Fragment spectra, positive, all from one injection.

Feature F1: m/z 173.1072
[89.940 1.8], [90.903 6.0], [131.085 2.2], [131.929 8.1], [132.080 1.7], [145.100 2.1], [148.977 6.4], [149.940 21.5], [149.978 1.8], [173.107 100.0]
Likely inorganic or metal-containing ion. This scan alone may not settle the call. (p = 0.78). Observed at 7.1 min.

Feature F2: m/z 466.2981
[52.060 5.3], [61.921 5.2], [76.875 5.4], [85.065 6.7] = C5H9O+, [107.085 10.9] = C8H11+, [126.022 100.0] = C2H8NO3S+, [202.186 6.3], [258.089 7.6], [275.340 6.7], [390.412 8.8]
Composition C26H44NO4S+; not identified further. Class: Steroids and steroid derivatives. (p = 0.99). Observed at 7.0 min.
Structure candidates for C26H45NO5S [M+H-H2O]+, most likely first: Taurolithocholic acid, CC(CCC(=O)NCCS(=O)(=O)O)C1CCC2C3CCC4CC(O)CCC4(C)C3CCC12C: 30%; something else: 70%

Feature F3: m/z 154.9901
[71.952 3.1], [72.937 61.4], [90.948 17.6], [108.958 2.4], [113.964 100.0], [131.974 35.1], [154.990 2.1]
Likely inorganic or metal-containing ion. (p = 0.80). Observed at 7.3 min.

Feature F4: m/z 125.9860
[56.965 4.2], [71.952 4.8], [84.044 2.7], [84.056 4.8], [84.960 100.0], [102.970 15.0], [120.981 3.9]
Likely calcium adduct ion: CaC3H4NO2+. (p = 0.65). Observed at 7.1 min.

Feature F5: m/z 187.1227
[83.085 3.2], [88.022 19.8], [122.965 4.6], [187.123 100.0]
Best ion formula, uncertain: C12H15N2+. This scan alone may not settle the call. Observed at 7.2 min.

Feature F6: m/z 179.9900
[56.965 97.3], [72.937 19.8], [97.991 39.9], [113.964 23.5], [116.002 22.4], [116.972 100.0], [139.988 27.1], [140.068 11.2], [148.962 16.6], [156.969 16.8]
Likely inorganic or metal-containing ion. (p = 0.80). Observed at 7.0 min.

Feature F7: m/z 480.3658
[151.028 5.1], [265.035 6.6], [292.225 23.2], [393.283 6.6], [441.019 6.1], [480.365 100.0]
Composition C26H51NNaO5+; not identified further. This scan alone may not settle the call. Observed at 7.4 min.

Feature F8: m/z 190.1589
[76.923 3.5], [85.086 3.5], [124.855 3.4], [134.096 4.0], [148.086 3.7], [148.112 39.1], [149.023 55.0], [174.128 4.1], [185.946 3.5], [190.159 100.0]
Composition C13H20N+; not identified further. Observed at 7.4 min.

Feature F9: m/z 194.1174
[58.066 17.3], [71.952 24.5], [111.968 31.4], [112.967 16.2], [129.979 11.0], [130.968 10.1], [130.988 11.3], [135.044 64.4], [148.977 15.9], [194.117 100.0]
Likely formula C11H16NO2 ([M]+, ion C11H16NO2+). Observed at 7.3 min.

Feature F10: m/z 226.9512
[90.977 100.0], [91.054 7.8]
Likely salt cluster ion: C3HO4F3Na3+. This scan alone may not settle the call. (p = 0.95). Observed at 7.1 min.

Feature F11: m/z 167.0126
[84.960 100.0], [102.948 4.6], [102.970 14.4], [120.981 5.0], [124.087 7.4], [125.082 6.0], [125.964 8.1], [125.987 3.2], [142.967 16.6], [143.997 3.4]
Likely inorganic or metal-containing ion. (p = 0.80). Observed at 7.2 min.

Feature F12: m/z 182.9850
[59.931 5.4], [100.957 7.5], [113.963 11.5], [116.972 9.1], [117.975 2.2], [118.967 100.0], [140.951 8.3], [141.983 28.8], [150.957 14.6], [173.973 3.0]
Likely inorganic or metal-containing ion. (p = 0.80). Observed at 7.1 min.

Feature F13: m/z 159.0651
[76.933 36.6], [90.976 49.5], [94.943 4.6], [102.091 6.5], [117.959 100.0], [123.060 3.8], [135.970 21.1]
Likely inorganic or metal-containing ion. (p = 0.80). Observed at 7.3 min.

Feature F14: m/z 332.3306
[58.066 19.2] = C3H8N+, [91.054 42.5] = C7H7+, [177.929 4.3], [195.971 22.2], [240.269 19.4] = C16H34N+, [332.330 100.0] = C23H42N+ precursor
Tentatively Benzyl-dimethyl-tetradecylammonium, CCCCCCCCCCCCCC[N+](C)(C)Cc1ccccc1 or a related isomer (C23H42N, [M]+). Class: Benzene and substituted derivatives. (p = 0.68). Observed at 7.2 min.
Structure candidates for C23H42N [M]+, most likely first: Benzyl-dimethyl-tetradecylammonium, CCCCCCCCCCCCCC[N+](C)(C)Cc1ccccc1: 68%; benzyl-(2-ethyldodecyl)-dimethylazanium, CCCCCCCCCCC(CC)C[N+](C)(C)Cc1ccccc1: 3%; something else: 29%

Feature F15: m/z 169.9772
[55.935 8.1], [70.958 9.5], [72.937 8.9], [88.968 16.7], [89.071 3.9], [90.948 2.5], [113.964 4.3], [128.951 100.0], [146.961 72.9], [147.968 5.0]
Likely inorganic or metal-containing ion. (p = 0.80). Observed at 7.2 min.

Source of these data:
Species: Rattus
Acquired on: Q Exactive
Preparation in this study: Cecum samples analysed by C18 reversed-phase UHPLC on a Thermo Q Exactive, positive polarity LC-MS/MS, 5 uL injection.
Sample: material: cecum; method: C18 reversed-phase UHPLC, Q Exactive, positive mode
Project: SEED - Rat Cecum
Tags: SEED, CMI, rat, cecum
